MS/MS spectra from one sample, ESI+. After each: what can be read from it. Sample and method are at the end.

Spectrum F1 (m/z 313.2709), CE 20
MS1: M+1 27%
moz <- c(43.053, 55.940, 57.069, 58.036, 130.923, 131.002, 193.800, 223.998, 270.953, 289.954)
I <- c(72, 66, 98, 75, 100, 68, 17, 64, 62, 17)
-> Best ion formula, uncertain: C19H37O3+. This scan alone may not settle the call. Much of the strong signal is not assigned to this ion. Retention 26.6 min.

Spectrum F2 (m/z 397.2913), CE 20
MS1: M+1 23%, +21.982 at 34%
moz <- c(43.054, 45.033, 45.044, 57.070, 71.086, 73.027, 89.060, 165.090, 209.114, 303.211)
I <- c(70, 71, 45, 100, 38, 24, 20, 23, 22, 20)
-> Best ion formula, uncertain: C23H41O5+. This scan alone may not settle the call. Retention 26.6 min.
Peak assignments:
  43.054 = C3H7+
  45.033 = C2H5O+
  57.070 = C4H9+
  71.086 = C5H11+
  165.090 = C10H13O2+

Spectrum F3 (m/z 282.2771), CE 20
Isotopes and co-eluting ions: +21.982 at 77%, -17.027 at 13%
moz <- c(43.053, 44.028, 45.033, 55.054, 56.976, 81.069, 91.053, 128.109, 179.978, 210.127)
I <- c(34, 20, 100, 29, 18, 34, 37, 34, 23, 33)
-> Ion formula C18H36NO+; adduct and structure open. This scan alone may not settle the call. Retention 26.6 min.
Peak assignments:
  45.033 = C2H5O+
  55.054 = C4H7+
  81.069 = C6H9+
  91.053 = C7H7+

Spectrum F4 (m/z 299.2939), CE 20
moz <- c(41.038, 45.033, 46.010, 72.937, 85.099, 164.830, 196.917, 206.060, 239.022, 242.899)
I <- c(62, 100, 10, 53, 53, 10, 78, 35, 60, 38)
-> Low-mass fragments fit 45.033 C2H5O+, 41.038 C3H5+. The spectrum may be mixed. Retention 26.6 min.

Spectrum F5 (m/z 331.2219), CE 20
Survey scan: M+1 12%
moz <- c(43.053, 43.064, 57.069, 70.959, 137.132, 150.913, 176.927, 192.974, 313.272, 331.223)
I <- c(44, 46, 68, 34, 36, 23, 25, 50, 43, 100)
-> Low-mass fragments fit 137.132 C10H17+, 57.069 C4H9+. Retention 26.6 min.

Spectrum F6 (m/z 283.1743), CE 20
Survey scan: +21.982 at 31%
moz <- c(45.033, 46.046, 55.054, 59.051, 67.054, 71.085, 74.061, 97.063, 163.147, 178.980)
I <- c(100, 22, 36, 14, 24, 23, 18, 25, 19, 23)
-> Likely formula C12H26O7 ([M+H]+, ion C12H27O7+). This scan alone may not settle the call. Retention 26.6 min.
Ranked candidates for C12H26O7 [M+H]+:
  Hexaethylene glycol, OCCOCCOCCOCCOCCOCCO 18%
  OCCOCC(CCO)(COCCO)COCCO 8%
  none of these 74%
Peak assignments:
  45.033 = C2H5O+
  55.054 = C4H7+
  67.054 = C5H7+
  71.085 = C5H11+
  97.063 = C6H9O+

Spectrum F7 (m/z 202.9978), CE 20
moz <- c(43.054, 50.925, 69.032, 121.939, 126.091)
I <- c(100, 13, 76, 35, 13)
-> No confident match or formula. Retention 26.6 min.

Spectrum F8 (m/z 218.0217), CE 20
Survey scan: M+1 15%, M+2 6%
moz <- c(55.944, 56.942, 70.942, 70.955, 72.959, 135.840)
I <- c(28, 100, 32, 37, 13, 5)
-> Likely inorganic or metal-containing ion. Retention 26.7 min.

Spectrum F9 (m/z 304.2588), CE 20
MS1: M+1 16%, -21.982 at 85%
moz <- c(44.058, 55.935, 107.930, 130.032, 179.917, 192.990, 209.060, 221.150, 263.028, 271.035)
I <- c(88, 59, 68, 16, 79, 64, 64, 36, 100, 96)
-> Ion formula C18H35NNaO+; adduct and structure open. Another ion of the same compound would help confirm this. Much of the strong signal is not assigned to this ion. Retention 26.7 min.

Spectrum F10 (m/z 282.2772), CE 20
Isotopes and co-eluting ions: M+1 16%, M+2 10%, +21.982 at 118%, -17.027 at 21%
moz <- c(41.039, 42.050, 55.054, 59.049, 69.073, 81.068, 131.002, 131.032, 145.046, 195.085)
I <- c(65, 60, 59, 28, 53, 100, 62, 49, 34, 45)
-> Best ion formula, uncertain: C18H36NO+. This scan alone may not settle the call. Much of the strong signal is not assigned to this ion. Retention 26.7 min.

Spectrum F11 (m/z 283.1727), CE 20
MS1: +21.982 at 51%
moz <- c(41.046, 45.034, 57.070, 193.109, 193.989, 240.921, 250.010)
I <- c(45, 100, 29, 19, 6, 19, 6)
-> Tentatively 1-methylsulfonyl-4-nonylbenzene, CCCCCCCCCc1ccc(S(C)(=O)=O)cc1 (C16H26O2S, [M+H]+). This scan alone may not settle the call. Retention 26.7 min.
Ranked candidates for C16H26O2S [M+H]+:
  1-methylsulfonyl-4-nonylbenzene, CCCCCCCCCc1ccc(S(C)(=O)=O)cc1 64%
  none of these 36%
Peak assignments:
  45.034 = C2H5O+
  57.070 = C4H9+

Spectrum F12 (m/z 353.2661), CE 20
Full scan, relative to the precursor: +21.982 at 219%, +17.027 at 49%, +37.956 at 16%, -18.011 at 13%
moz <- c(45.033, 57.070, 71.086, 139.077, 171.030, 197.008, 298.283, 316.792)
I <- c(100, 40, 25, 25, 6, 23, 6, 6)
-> Low-mass fragments fit 57.070 C4H9+, 45.033 C2H5O+. Ranked ion formulas (unconfirmed): C21H37O4+ (42% of fragment height). Retention 26.7 min.

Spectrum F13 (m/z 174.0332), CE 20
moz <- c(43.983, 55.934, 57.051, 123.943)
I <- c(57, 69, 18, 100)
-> Likely inorganic or metal-containing ion. Retention 26.7 min.

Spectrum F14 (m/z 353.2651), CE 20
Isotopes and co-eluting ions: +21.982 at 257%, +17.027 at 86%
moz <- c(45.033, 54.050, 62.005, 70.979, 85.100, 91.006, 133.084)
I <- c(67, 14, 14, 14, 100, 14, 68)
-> Low-mass fragments fit 85.100 C6H13+, 45.033 C2H5O+. Retention 26.7 min.

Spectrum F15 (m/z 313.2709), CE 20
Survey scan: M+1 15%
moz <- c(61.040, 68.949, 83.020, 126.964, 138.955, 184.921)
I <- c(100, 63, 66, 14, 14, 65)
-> Best ion formula, uncertain: C19H37O3+. This scan alone may not settle the call. Much of the strong signal is not assigned to this ion. Retention 26.7 min.

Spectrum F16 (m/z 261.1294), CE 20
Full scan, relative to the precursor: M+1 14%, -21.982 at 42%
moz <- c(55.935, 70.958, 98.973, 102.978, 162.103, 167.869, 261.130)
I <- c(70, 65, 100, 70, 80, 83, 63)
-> Ion formula C10H22NaO6+; adduct and structure open. Another ion of the same compound would help confirm this. Much of the strong signal is not assigned to this ion. Retention 26.7 min.

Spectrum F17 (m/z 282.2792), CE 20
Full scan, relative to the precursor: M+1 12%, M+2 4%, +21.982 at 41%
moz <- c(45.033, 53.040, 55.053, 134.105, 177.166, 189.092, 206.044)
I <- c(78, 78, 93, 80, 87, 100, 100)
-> Ion formula C18H36NO+; adduct and structure open. This scan alone may not settle the call. Much of the strong signal is not assigned to this ion. Retention 26.7 min.

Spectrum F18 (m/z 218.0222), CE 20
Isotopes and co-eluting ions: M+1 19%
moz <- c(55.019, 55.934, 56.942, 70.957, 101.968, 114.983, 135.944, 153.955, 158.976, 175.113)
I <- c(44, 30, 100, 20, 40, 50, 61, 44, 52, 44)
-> Likely inorganic or metal-containing ion. Retention 26.7 min.

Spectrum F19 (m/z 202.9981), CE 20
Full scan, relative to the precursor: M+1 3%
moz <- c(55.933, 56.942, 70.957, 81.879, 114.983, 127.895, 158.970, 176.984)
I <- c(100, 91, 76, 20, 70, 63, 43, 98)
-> Likely inorganic or metal-containing ion. Retention 26.7 min.

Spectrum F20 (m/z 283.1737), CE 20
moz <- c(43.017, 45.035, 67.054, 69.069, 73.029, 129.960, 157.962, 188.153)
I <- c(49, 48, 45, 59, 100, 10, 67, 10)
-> Ion formula C12H27O7+; adduct and structure open. This scan alone may not settle the call. The spectrum may be mixed. Retention 26.7 min.

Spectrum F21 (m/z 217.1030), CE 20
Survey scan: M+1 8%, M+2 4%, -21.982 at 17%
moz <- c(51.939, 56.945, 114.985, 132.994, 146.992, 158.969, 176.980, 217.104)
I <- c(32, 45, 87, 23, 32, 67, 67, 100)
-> Likely inorganic or metal-containing ion. This scan alone may not settle the call. Retention 26.7 min.

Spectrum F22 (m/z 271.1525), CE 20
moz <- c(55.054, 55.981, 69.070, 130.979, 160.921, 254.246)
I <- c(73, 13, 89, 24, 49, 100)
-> Low-mass fragments fit 69.070 C5H9+, 55.054 C4H7+. Retention 26.7 min.

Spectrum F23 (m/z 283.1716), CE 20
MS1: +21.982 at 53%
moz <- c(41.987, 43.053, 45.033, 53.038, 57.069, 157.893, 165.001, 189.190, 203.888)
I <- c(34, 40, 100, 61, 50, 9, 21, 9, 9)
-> Tentatively 1-methylsulfonyl-4-nonylbenzene, CCCCCCCCCc1ccc(S(C)(=O)=O)cc1 (C16H26O2S, [M+H]+). This scan alone may not settle the call. Retention 26.7 min.
Ranked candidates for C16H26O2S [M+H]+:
  1-methylsulfonyl-4-nonylbenzene, CCCCCCCCCc1ccc(S(C)(=O)=O)cc1 64%
  none of these 36%
Peak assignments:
  45.033 = C2H5O+
  53.038 = C4H5+
  57.069 = C4H9+

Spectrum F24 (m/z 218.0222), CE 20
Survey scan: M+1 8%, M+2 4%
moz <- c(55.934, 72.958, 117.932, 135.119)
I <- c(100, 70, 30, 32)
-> Likely inorganic or metal-containing ion. Retention 26.7 min.

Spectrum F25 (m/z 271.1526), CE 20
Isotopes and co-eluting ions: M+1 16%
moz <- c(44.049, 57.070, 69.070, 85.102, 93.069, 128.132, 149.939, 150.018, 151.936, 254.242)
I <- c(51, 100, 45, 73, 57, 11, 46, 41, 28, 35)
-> Low-mass fragments fit 93.069 C7H9+, 44.049 C2H6N+. Retention 26.7 min.

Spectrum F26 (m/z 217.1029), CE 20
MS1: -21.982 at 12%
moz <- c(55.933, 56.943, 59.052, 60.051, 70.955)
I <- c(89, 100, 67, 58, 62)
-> Likely inorganic or metal-containing ion. This scan alone may not settle the call. Retention 26.7 min.

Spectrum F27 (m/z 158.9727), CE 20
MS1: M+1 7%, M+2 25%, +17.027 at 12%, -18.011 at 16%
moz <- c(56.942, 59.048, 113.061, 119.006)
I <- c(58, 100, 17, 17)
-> Likely inorganic or metal-containing ion. This scan alone may not settle the call. Retention 26.7 min.

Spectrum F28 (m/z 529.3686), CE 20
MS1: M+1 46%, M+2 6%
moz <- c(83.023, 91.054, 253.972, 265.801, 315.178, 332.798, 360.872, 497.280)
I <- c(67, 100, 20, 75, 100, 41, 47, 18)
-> Low-mass fragments fit 91.054 C7H7+, 83.023 C3H3N2O+. Retention 26.7 min.

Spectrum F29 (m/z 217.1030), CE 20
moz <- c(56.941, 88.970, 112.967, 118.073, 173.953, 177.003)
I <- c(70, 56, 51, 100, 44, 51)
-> Likely inorganic or metal-containing ion. This scan alone may not settle the call. Retention 26.7 min.

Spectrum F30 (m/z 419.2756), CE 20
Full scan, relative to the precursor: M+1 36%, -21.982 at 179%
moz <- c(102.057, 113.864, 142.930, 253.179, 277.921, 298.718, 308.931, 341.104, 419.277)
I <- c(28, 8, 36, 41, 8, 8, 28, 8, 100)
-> Best ion formula, uncertain: C23H40NaO5+. Another ion of the same compound would help confirm this. Retention 26.7 min.

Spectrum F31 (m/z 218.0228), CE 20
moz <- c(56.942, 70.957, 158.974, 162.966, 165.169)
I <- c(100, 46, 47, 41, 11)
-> Likely inorganic or metal-containing ion. Retention 26.8 min.

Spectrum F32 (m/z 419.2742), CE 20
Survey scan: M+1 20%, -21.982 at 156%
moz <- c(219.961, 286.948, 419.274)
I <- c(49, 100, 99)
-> Best ion formula, uncertain: C23H40NaO5+. Another ion of the same compound would help confirm this. Much of the strong signal is not assigned to this ion. Retention 26.8 min.

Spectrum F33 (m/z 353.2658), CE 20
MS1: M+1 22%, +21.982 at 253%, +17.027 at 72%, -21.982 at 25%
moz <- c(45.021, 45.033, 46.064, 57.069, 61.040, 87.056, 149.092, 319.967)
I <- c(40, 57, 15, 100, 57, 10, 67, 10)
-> Low-mass fragments fit 57.069 C4H9+, 45.033 C2H5O+. Retention 26.8 min.

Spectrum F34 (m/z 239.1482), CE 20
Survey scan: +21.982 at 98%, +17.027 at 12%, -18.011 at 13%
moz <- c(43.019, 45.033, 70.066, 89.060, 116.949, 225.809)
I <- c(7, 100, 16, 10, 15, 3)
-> Low-mass fragments fit 89.060 C4H9O2+, 45.033 C2H5O+. Retention 26.8 min.

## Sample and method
Species: Homo sapiens
Instrument: Bruker TIMS tof MS
Preparation in this study: Urine centrifuged, passed through 10 kDa FASP membrane (filtrate and residue collected) or left untreated, water-diluted; reversed-phase C18 LC, Bruker timsTOF/QTOF, positive mode, auto-MS/MS.
Extract: FASP residue (concentrate)
Material: urine
This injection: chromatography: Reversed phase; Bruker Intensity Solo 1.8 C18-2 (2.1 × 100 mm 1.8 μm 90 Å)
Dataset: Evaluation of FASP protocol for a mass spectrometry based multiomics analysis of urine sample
